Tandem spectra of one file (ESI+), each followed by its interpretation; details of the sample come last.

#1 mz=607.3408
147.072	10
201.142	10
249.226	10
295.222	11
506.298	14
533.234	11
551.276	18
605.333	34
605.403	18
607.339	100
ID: Precursor loses C4H8 to 551.276. Formula: undetermined. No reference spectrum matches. Retention 483 s.

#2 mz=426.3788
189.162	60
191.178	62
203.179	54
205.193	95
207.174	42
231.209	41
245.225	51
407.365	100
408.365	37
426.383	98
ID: Tentative composition C30H49O+. What was isolated is the M+1 isotope of that ion. Retention 492 s.

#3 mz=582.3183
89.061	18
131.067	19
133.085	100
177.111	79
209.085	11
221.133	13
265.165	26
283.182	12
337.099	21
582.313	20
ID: By mass alone: 89.061 C4H9O2+. Formula: undetermined. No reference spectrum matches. Retention 215 s.

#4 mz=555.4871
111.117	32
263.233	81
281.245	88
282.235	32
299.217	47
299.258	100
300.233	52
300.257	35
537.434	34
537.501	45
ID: By mass alone: 111.117 C8H15+. Formula: undetermined. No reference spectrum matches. Retention 573 s.

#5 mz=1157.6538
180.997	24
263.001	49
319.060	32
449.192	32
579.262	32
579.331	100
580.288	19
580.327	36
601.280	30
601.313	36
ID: Tentative composition C56H103O20P2+. This ion alone may not settle the call. Much of the strong signal is not assigned to this ion. Retention 450 s.

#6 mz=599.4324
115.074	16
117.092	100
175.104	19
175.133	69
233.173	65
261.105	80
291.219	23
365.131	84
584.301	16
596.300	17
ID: Tentatively PPG (10), CC(O)COC(C)COC(C)COC(C)COC(C)COC(C)COC(C)COC(C)COC(C)COC(C)CO or a related isomer (C30H62O11, [M+H]+). Much of the strong signal is not assigned to this ion. Retention 302 s.

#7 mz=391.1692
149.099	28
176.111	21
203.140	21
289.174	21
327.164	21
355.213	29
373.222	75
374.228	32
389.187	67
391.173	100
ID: Formula: undetermined. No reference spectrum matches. Retention 236 s.

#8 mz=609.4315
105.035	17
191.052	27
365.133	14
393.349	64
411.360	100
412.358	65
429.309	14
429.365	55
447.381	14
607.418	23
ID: Tentative composition C35H61O8+. This scan alone may not settle the call. Retention 446 s.

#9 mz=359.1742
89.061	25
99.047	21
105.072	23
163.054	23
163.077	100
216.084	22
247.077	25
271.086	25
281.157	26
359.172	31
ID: By mass alone: 89.061 C4H9O2+. Formula: undetermined. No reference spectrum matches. Retention 182 s.

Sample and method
Sample origin: Homo sapiens
Acquired on: maXis
Material: skin swab
Treatment: decomposition of donor body outdoors
Method: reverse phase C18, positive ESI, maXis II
Clinical group: deceased
Extract: 80% methanol
Study: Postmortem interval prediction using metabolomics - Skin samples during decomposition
